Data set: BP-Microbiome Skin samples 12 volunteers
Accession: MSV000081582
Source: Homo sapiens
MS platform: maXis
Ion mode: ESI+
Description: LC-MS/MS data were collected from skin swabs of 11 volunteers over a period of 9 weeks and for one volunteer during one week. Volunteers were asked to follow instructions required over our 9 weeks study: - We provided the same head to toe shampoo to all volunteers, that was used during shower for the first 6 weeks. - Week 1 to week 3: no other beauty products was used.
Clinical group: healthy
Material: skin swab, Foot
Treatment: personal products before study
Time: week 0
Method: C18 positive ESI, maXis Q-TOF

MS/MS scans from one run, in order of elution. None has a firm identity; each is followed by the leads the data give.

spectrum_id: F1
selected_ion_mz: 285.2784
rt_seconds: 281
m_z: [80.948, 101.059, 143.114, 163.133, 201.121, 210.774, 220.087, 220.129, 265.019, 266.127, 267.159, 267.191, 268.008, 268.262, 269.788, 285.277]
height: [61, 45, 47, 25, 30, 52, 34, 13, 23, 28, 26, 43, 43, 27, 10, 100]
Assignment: Tentative composition C18H37O2+. This scan alone may not settle the call. Some main peaks are unassigned, so the spectrum may be mixed.

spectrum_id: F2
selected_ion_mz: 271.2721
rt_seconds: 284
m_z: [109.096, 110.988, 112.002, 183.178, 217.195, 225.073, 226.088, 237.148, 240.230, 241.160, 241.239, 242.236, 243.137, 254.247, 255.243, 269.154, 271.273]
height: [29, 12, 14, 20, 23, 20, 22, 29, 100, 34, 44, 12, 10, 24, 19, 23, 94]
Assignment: Tentative composition C16H35N2O+. This scan alone may not settle the call.

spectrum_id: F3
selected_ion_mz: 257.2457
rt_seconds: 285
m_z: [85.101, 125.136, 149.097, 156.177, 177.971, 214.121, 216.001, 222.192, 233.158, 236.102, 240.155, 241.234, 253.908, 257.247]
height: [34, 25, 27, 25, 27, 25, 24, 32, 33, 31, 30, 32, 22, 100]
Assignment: Tentative composition C16H33O2+. This scan alone may not settle the call. Some main peaks are unassigned, so the spectrum may be mixed.

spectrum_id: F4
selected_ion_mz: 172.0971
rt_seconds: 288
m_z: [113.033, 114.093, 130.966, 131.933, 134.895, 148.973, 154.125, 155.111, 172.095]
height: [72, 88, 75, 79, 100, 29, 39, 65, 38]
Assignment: Tentative composition C8H14NO3+. Another ion of the same compound would help confirm this. Some main peaks are unassigned, so the spectrum may be mixed.

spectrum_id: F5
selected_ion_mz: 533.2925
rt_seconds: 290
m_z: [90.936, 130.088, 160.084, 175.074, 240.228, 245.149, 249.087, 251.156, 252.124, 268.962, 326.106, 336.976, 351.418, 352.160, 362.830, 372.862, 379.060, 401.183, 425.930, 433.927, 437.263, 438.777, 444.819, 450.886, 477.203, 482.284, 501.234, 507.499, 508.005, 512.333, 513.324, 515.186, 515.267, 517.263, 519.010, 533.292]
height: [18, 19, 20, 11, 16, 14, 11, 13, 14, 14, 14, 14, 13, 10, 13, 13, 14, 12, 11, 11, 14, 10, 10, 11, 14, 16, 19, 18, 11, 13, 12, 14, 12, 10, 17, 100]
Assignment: Tentative composition C24H46NaO11+. Another ion of the same compound would help confirm this. Some main peaks are unassigned, so the spectrum may be mixed.

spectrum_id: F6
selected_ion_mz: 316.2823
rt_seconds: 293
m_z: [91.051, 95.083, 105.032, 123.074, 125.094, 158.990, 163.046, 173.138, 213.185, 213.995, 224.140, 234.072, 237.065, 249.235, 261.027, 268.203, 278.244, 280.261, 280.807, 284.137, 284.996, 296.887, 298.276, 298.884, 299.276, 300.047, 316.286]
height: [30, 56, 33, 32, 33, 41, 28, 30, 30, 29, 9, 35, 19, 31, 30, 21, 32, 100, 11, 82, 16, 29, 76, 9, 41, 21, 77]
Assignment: Composition C18H38NO3+; not identified further. This scan alone may not settle the call. Some main peaks are unassigned, so the spectrum may be mixed.

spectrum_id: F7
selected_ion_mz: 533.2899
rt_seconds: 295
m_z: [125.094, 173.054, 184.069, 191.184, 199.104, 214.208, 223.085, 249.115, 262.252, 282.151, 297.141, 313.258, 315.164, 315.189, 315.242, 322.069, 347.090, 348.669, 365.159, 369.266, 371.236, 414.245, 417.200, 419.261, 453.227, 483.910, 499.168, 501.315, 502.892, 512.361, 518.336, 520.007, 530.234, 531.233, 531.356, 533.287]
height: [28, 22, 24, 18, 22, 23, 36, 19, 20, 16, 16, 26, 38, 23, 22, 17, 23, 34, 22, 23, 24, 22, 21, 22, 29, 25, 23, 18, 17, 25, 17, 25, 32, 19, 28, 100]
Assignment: Neutral losses: C6H10O5 to 371.236. Low-mass fragments fit 173.054 C6H9N2O4+.

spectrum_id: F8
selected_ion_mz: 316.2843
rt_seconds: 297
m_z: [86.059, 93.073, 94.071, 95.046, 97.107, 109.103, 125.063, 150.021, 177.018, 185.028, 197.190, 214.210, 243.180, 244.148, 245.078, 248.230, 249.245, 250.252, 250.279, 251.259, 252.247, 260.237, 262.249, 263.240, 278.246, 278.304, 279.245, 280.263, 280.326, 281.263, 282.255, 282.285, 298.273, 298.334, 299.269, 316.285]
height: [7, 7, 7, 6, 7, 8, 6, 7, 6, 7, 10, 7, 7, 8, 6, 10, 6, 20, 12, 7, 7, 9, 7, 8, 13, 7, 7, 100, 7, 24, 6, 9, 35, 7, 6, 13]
assignment: ["C4H8NO+", null, null, null, null, null, null, null, null, null, "C13H25O+", null, null, null, null, null, null, "C17H32N+ loss of CH6O3", null, null, null, null, null, null, null, null, null, "C18H34NO+ loss of 2 H2O", null, null, null, null, "C18H36NO2+ loss of H2O", null, null, "C18H38NO3+ (precursor)"]
Assignment: Tentative composition C18H38NO3+.

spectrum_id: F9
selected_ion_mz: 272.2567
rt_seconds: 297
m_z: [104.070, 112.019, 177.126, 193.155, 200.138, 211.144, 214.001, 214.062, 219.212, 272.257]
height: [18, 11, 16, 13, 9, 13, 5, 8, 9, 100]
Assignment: Tentative composition C16H34NO2+. This scan alone may not settle the call.

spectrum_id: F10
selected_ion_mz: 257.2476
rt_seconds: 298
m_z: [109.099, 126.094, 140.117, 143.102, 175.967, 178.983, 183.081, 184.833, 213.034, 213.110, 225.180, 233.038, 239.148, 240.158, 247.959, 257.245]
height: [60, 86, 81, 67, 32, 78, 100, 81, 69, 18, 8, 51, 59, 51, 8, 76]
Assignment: Tentative composition C16H33O2+. This scan alone may not settle the call. Some main peaks are unassigned, so the spectrum may be mixed.

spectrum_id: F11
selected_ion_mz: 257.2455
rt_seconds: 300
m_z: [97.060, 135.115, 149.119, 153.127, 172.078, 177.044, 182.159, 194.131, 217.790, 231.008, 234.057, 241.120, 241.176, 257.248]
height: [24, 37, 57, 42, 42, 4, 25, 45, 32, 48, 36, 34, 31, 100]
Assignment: Tentative composition C16H33O2+. This scan alone may not settle the call. Some main peaks are unassigned, so the spectrum may be mixed.

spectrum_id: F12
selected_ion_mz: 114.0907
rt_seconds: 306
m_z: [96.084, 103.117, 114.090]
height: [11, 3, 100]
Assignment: Composition C6H12NO+; not identified further. This scan alone may not settle the call.

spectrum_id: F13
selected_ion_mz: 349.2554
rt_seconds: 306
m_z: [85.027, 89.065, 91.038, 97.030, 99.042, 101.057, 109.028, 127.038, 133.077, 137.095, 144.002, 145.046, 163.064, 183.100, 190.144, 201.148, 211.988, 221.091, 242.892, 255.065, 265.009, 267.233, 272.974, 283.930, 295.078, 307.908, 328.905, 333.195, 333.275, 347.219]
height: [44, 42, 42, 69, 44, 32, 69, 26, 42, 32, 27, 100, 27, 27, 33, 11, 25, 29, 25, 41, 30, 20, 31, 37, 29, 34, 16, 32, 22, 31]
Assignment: Low-mass fragments fit 97.030 C5H5O2+, 91.038 C3H7O3+.

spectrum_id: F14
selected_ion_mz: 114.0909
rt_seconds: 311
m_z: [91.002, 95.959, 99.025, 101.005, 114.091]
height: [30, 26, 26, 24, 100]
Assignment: Composition C6H12NO+; not identified further. This scan alone may not settle the call.

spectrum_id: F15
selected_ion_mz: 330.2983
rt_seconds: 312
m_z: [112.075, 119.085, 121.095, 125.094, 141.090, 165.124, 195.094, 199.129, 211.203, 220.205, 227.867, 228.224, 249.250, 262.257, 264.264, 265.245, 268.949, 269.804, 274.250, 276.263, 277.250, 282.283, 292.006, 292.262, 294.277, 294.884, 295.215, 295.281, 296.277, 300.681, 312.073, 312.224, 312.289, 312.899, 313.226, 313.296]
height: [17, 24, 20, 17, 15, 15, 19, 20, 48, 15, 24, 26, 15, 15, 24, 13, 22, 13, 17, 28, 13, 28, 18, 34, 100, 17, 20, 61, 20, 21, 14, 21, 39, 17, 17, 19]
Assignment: Tentative composition C19H40NO3+. This scan alone may not settle the call. Some main peaks are unassigned, so the spectrum may be mixed.

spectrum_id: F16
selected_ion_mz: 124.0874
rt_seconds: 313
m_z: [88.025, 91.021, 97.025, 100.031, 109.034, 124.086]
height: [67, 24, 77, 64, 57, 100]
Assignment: Tentative composition C6H10N3+. This scan alone may not settle the call.
